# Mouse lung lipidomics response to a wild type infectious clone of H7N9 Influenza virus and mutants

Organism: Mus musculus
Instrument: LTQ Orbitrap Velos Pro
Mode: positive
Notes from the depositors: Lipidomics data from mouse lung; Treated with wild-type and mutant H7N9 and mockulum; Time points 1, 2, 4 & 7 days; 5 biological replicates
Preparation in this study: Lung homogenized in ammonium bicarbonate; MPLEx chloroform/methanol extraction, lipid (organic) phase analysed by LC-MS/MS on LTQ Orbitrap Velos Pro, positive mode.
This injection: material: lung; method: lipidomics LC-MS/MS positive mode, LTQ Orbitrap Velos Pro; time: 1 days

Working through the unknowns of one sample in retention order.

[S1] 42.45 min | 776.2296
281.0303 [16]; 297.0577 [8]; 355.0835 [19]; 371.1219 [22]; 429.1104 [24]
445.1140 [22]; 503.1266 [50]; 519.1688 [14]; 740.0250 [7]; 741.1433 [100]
Reads as siloxane background ion. A better scan would help confirm this.

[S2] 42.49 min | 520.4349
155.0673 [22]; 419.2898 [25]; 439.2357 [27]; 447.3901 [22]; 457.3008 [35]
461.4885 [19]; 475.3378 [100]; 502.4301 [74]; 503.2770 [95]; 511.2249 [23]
Tentative composition C32H58NO4+. Much of the strong signal is not assigned to this ion.

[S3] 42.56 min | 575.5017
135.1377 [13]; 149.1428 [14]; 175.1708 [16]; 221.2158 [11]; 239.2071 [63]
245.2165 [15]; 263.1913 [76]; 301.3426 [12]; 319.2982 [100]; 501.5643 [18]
Tentative composition C37H67O4+.
